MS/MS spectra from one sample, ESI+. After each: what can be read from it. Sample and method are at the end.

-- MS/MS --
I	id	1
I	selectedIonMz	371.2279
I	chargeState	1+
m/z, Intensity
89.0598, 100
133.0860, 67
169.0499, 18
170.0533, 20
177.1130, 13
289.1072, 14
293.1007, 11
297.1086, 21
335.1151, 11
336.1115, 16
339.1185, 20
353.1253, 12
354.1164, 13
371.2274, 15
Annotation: Best ion formula, uncertain: C16H35O9+. (p = 0.86). Elutes at 3.6 min.
Assigned peaks: 371.2274 = precursor | 177.1130 = C8H17O4+ | 169.0499 = C8H9O4+ | 133.0860 = C6H13O3+ | 89.0598 = C4H9O2+

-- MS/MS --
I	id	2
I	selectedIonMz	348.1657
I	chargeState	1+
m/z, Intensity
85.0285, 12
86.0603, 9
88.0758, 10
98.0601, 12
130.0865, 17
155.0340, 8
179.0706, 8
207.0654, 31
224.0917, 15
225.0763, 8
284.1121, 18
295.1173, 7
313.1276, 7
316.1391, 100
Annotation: Likely formula C15H25NO8 ([M+H]+, ion C15H26NO8+). (p = 0.71). Elutes at 3.6 min.
Assigned peaks: 316.1391 = C14H22NO7+ loss of CH4O | 313.1276 = C15H21O7+ loss of H2O + NH3 | 295.1173 = C15H19O6+ loss of 2 H2O + NH3 | 284.1121 = C13H18NO6+ loss of C2H8O2 | 179.0706 = C10H11O3+ | 155.0340 = C7H7O4+ | 130.0865 = C6H12NO2+ | 98.0601 = C5H8NO+ | 88.0758 = C4H10NO+ | 86.0603 = C4H8NO+ | 85.0285 = C4H5O2+

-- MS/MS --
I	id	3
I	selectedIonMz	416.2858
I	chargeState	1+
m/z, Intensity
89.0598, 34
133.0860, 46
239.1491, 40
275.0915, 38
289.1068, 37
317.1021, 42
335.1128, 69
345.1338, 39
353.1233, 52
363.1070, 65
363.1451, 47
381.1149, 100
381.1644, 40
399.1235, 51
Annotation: Best ion formula, uncertain: C18H42NO9+. Some main peaks are unassigned, so the spectrum may be mixed. Elutes at 3.6 min.

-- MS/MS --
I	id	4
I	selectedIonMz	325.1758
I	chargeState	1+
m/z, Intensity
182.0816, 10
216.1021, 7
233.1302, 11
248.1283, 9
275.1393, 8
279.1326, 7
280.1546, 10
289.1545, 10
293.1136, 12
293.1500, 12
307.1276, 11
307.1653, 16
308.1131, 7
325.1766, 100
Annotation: Best ion formula, uncertain: C16H25N2O5+. (p = 0.57). Elutes at 3.6 min.
Assigned peaks: 325.1766 = precursor | 307.1653 = C16H23N2O4+ loss of H2O | 293.1500 = C15H21N2O4+ loss of CH4O | 289.1545 = C16H21N2O3+ loss of 2 H2O | 280.1546 = C15H22NO4+ loss of CH3NO | 275.1393 = C15H19N2O3+ loss of CH6O2 | 248.1283 = C14H18NO3+ loss of C2H7NO2 | 216.1021 = C13H14NO2+ | 182.0816 = C9H12NO3+

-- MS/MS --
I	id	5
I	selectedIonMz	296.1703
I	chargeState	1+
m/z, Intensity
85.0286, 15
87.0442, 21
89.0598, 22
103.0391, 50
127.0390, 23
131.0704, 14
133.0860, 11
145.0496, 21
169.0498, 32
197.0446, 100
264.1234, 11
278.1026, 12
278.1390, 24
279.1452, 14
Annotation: Best ion formula, uncertain: C12H26NO7+. A better scan would help confirm this. Elutes at 3.6 min.

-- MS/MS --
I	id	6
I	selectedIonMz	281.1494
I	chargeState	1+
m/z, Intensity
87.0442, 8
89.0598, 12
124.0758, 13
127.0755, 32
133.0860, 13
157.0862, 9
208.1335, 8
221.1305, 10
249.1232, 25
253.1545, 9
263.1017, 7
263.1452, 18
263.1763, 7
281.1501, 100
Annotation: Best ion formula, uncertain: C14H21N2O4+. A better scan would help confirm this. (p = 0.88). Elutes at 3.7 min.
Assigned peaks: 281.1501 = precursor | 253.1545 = C13H21N2O3+ loss of CO | 249.1232 = C13H17N2O3+ loss of CH4O | 208.1335 = C12H18NO2+ loss of C2H3NO2 | 157.0862 = C8H13O3+ | 127.0755 = C7H11O2+ | 124.0758 = C7H10NO+ | 87.0442 = C4H7O2+

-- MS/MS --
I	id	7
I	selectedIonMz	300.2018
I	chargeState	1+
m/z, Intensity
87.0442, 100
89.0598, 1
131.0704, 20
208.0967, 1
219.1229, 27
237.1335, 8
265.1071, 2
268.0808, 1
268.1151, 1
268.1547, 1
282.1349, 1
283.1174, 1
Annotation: Tentatively Hexaethylene glycol, OCCOCCOCCOCCOCCOCCO (C12H26O7, [M+NH4]+). (p = 0.61). Elutes at 3.7 min.
Structure candidates for C12H26O7 [M+NH4]+, most likely first: Hexaethylene glycol, OCCOCCOCCOCCOCCOCCO, p=0.61 | not listed, p=0.39
Assigned peaks: 237.1335 = C10H21O6+ loss of C2H9NO | 219.1229 = C10H19O5+ loss of C2H11NO2 | 131.0704 = C6H11O3+ | 87.0442 = C4H7O2+

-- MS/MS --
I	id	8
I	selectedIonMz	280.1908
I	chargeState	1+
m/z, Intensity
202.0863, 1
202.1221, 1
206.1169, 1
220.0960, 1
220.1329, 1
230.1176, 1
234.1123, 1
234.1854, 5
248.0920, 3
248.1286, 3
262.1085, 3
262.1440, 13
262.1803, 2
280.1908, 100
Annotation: Best ion formula, uncertain: C16H26NO3+. Elutes at 3.7 min.

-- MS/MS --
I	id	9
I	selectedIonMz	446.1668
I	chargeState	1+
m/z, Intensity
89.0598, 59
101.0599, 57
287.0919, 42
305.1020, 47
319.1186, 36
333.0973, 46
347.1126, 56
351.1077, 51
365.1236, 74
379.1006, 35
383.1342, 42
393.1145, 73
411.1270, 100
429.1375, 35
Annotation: Likely formula C19H24O11 ([M+NH4]+, ion C19H28NO11+). A better scan would help confirm this. (p = 0.77). Elutes at 3.7 min.
Assigned peaks: 383.1342 = C18H23O9+ loss of CH5NO2 | 365.1236 = C18H21O8+ loss of CH7NO3 | 351.1077 = C17H19O8+ loss of C2H9NO3 | 347.1126 = C18H19O7+ loss of CH9NO4 | 333.0973 = C17H17O7+ | 319.1186 = C17H19O6+ | 305.1020 = C16H17O6+ | 287.0919 = C16H15O5+ | 101.0599 = C5H9O2+ | 89.0598 = C4H9O2+

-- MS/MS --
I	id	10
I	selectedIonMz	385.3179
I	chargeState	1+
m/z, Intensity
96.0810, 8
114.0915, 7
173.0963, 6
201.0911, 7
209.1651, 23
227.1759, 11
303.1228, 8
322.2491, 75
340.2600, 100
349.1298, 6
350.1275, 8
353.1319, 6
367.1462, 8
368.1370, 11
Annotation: Precursor loses C2H7N to 340.2600. Low-mass fragments fit 114.0915 C6H12NO+, 96.0810 C6H10N+. Candidate ion formulas, none certain: C20H41N4O3+ (score 0.15, explains 65%). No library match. Elutes at 3.7 min.

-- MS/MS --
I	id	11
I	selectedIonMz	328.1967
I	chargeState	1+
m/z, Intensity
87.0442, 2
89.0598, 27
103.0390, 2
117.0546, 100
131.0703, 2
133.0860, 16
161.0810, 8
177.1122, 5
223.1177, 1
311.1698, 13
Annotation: Likely COC(=O)COCCOCCOCCOCCOCCO (C13H26O8, [M+NH4]+). Class: Carboxylic acids and derivatives. (p = 0.73). Elutes at 3.7 min.
Structure candidates for C13H26O8 [M+NH4]+, most likely first: COC(=O)COCCOCCOCCOCCOCCO, p=0.73 | not listed, p=0.27
Assigned peaks: 311.1698 = C13H27O8+ loss of NH3 | 177.1122 = C8H17O4+ | 161.0810 = C7H13O4+ | 133.0860 = C6H13O3+ | 117.0546 = C5H9O3+ | 89.0598 = C4H9O2+

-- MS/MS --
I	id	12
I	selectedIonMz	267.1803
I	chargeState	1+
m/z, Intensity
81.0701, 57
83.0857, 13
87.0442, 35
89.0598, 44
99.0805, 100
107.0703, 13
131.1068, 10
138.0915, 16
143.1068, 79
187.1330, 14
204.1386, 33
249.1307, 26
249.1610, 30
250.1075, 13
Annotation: Low-mass fragments fit 138.0915 C8H12NO+, 131.1068 C7H15O2+, 107.0703 C4H11O3+, 89.0598 C4H9O2+. Candidate ion formulas, none certain: C12H27O6+ (score 0.31, explains 59%). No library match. Elutes at 3.8 min.

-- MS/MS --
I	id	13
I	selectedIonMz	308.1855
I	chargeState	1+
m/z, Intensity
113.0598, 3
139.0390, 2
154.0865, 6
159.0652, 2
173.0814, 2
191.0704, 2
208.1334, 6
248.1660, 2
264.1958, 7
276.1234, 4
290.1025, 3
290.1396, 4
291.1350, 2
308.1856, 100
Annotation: Best ion formula, uncertain: C17H26NO4+. (p = 0.81). Elutes at 3.8 min.
Assigned peaks: 308.1856 = precursor | 264.1958 = C16H26NO2+ loss of CO2 | 208.1334 = C12H18NO2+ | 191.0704 = C11H11O3+ | 173.0814 = C8H13O4+ | 159.0652 = C7H11O4+ | 154.0865 = C8H12NO2+ | 139.0390 = C7H7O3+ | 113.0598 = C6H9O2+

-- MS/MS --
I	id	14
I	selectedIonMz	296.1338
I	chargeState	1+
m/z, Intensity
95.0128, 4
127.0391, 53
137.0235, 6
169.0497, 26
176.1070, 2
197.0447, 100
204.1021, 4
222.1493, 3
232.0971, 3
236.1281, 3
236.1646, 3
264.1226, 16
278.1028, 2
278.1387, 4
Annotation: Likely formula C11H18O8 ([M+NH4]+, ion C11H22NO8+). (p = 0.75). Elutes at 3.8 min.
Assigned peaks: 197.0447 = C9H9O5+ loss of C2H13NO3 | 169.0497 = C8H9O4+ | 137.0235 = C7H5O3+ | 127.0391 = C6H7O3+

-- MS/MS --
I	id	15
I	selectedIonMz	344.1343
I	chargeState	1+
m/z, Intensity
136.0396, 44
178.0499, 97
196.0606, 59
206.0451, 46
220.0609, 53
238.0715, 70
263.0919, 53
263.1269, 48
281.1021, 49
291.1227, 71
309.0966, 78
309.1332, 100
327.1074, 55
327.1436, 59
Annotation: The ion is C15H22NO8+. (p = 0.99). Elutes at 3.8 min.
Assigned peaks: 327.1074 = C15H19O8+ loss of NH3 | 309.0966 = C15H17O7+ loss of H2O + NH3 | 281.1021 = C14H17O6+ loss of CH5NO2 | 263.0919 = C14H15O5+ loss of CH7NO3 | 238.0715 = C11H12NO5+ | 196.0606 = C9H10NO4+ | 178.0499 = C9H8NO3+

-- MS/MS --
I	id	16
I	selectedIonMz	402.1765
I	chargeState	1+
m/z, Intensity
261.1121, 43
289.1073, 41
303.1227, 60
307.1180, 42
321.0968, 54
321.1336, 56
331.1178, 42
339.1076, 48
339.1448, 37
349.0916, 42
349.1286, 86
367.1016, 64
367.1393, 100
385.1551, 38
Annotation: Precursor loses H2O + NH3 to 367.1393. No confident formula. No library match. Elutes at 3.8 min.

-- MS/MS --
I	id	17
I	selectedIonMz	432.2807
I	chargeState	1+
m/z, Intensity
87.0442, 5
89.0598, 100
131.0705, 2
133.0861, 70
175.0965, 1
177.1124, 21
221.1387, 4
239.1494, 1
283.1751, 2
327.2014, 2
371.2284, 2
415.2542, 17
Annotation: Likely Nonaethylene glycol, OCCOCCOCCOCCOCCOCCOCCOCCOCCO (C18H38O10, [M+NH4]+). Class: Organooxygen compounds. (p = 0.88). Elutes at 3.8 min.
Structure candidates for C18H38O10 [M+NH4]+, most likely first: Nonaethylene glycol, OCCOCCOCCOCCOCCOCCOCCOCCOCCO, p=0.88 | not listed, p=0.12
Assigned peaks: 415.2542 = C18H39O10+ loss of NH3 | 177.1124 = C8H17O4+ | 133.0861 = C6H13O3+ | 89.0598 = C4H9O2+ | 87.0442 = C4H7O2+

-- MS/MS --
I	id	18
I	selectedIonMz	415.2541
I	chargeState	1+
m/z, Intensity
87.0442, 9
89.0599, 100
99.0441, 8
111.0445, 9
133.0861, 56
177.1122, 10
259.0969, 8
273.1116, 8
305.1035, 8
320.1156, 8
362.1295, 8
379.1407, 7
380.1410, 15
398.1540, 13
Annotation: Likely Nonaethylene glycol, OCCOCCOCCOCCOCCOCCOCCOCCOCCO (C18H38O10, [M+H]+). (p = 0.83). Elutes at 3.9 min.
Structure candidates for C18H38O10 [M+H]+, most likely first: Nonaethylene glycol, OCCOCCOCCOCCOCCOCCOCCOCCOCCO, p=0.83 | not listed, p=0.17
Assigned peaks: 177.1122 = C8H17O4+ | 133.0861 = C6H13O3+ | 111.0445 = C6H7O2+ | 99.0441 = C5H7O2+ | 89.0599 = C4H9O2+ | 87.0442 = C4H7O2+

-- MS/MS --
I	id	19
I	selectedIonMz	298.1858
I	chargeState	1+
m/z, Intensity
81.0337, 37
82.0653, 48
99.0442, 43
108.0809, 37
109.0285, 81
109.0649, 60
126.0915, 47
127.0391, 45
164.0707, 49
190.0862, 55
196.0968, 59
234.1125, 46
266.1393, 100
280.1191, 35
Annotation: The ion is C12H28NO7+. A better scan would help confirm this. (p = 0.91). Elutes at 3.9 min.
Assigned peaks: 196.0968 = C10H14NO3+ | 127.0391 = C6H7O3+ | 109.0649 = C7H9O+ | 109.0285 = C6H5O2+ | 99.0442 = C5H7O2+ | 81.0337 = C5H5O+

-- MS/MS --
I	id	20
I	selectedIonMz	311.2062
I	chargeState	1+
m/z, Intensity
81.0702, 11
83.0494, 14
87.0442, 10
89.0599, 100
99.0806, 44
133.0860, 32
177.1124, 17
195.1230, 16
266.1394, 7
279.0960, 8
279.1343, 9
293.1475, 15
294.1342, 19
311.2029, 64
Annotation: Candidate ion formulas, none certain: C14H31O7+ (score 0.68, explains 61%). If right, neutral C14H30O7, [M+H]+. Under C14H31O7+: main product ions: 195.1230 C8H19O5+, 177.1124 C8H17O4+, 133.0860 C6H13O3+, 99.0806 C6H11O+, 89.0599 C4H9O2+, 87.0442 C4H7O2+, 83.0494 C5H7O+, 81.0702 C6H9+. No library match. Elutes at 3.9 min.

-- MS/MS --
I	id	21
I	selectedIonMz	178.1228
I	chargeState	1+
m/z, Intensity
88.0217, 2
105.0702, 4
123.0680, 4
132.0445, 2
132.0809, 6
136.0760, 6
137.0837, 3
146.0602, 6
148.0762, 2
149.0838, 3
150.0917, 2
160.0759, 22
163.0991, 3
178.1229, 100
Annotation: The ion is C11H16NO+. (p = 0.98). Elutes at 3.9 min.
Assigned peaks: 178.1229 = precursor | 163.0991 = C10H13NO+• | 150.0917 = C9H12NO+ loss of C2H4 | 149.0838 = C9H11NO+• | 148.0762 = C9H10NO+ loss of C2H6 | 137.0837 = C8H11NO+• | 136.0760 = C8H10NO+ loss of C3H6 | 132.0809 = C9H10N+ loss of C2H6O | 123.0680 = C7H9NO+• | 105.0702 = C8H9+ loss of C3H7NO

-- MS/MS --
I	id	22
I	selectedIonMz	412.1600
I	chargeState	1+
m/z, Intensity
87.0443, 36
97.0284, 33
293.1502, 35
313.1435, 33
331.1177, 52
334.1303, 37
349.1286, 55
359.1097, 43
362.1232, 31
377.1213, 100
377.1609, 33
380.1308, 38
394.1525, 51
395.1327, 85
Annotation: The ion is C19H26NO9+. (p = 0.98). Elutes at 3.9 min.
Assigned peaks: 395.1327 = C19H23O9+ loss of NH3 | 362.1232 = C18H20NO7+ loss of CH6O2 | 349.1286 = C18H21O7+ loss of CH5NO2 | 331.1177 = C18H19O6+ loss of CH7NO3 | 97.0284 = C5H5O2+ | 87.0443 = C4H7O2+

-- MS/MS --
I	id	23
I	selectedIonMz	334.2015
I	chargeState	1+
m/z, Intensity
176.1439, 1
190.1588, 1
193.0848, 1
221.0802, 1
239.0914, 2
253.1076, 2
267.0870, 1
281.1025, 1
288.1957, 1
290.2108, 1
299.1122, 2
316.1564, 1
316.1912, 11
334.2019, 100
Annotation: Likely formula C19H27NO4 ([M+H]+, ion C19H28NO4+). (p = 0.77). Elutes at 4.0 min.
Assigned peaks: 334.2019 = precursor | 316.1912 = C19H26NO3+ loss of H2O | 290.2108 = C18H28NO2+ loss of CO2 | 288.1957 = C18H26NO2+ loss of CH2O2 | 221.0802 = C12H13O4+ | 190.1588 = C13H20N+ | 176.1439 = C12H18N+

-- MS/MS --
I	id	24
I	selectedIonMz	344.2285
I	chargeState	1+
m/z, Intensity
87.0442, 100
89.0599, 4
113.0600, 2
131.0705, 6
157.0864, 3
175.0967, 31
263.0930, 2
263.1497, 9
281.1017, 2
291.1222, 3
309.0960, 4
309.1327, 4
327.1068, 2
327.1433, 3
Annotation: Tentatively heptaethylene glycol, OCCOCCOCCOCCOCCOCCOCCO (C14H30O8, [M+NH4]+). (p = 0.69). Elutes at 4.0 min.
Structure candidates for C14H30O8 [M+NH4]+, most likely first: heptaethylene glycol, OCCOCCOCCOCCOCCOCCOCCO, p=0.69 | not listed, p=0.31
Assigned peaks: 263.1497 = C12H23O6+ loss of C2H11NO2 | 175.0967 = C8H15O4+ | 131.0705 = C6H11O3+ | 87.0442 = C4H7O2+

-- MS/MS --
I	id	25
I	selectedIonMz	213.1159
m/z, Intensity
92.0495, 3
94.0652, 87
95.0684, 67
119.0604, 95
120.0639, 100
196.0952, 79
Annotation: Low-mass fragments fit 94.0652 C6H8N+. No confident formula. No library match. Elutes at 4.0 min.

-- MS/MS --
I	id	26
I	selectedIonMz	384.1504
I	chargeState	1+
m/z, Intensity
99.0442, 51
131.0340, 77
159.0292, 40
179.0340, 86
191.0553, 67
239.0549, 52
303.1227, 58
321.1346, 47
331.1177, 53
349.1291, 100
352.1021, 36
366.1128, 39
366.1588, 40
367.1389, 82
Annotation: The ion is C14H26NO11+. A better scan would help confirm this. Some main peaks are unassigned, so the spectrum may be mixed. Elutes at 4.1 min.

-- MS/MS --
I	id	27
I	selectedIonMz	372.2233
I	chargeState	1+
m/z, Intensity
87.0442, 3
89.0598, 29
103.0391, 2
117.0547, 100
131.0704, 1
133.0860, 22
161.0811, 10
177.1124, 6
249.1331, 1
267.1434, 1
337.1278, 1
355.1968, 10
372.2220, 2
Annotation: Likely COC(=O)COCCOCCOCCOCCOCCOCCO (C15H30O9, [M+NH4]+). Class: Carboxylic acids and derivatives. (p = 0.73). Elutes at 4.1 min.
Structure candidates for C15H30O9 [M+NH4]+, most likely first: COC(=O)COCCOCCOCCOCCOCCOCCO, p=0.73 | O=C(O)CCOCCOCCOCCOCCOCCOCCO, p=0.05 | not listed, p=0.22
Assigned peaks: 372.2220 = precursor | 355.1968 = C15H31O9+ loss of NH3 | 177.1124 = C8H17O4+ | 161.0811 = C7H13O4+ | 133.0860 = C6H13O3+ | 117.0547 = C5H9O3+ | 89.0598 = C4H9O2+

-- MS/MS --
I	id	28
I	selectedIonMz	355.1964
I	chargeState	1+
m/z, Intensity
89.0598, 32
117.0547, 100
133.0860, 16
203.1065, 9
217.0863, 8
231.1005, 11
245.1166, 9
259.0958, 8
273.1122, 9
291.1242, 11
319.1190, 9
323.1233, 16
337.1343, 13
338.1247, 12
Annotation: Tentatively COC(=O)COCCOCCOCCOCCOCCOCCO or a related isomer (C15H30O9, [M+H]+). Class: Carboxylic acids and derivatives. (p = 0.51). Elutes at 4.1 min.
Structure candidates for C15H30O9 [M+H]+, most likely first: COC(=O)COCCOCCOCCOCCOCCOCCO, p=0.27 | not listed, p=0.73
Assigned peaks: 133.0860 = C6H13O3+ | 117.0547 = C5H9O3+ | 89.0598 = C4H9O2+

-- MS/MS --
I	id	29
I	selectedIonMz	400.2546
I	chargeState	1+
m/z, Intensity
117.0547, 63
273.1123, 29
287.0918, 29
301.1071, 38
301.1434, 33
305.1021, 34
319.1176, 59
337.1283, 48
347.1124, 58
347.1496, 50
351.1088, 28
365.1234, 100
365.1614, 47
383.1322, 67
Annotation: Likely formula C17H34O9 ([M+NH4]+, ion C17H38NO9+). Some main peaks are unassigned, so the spectrum may be mixed. Elutes at 4.1 min.

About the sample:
Study organism: Coral reef
Study design: Exudates released by coral reef primary producers (two corals and three algal types) from Mo'orea were profiled by untargeted LC-MS/MS in incubation experiments. The design compares producer incubations with control seawater aquaria, in day and night incubations.
Sample: setting: coral reef, Mo'orea (mesocosm incubation); material: seawater exudate (dissolved organic matter)
Study: IIN - Coral Reef Metabolites Moorea
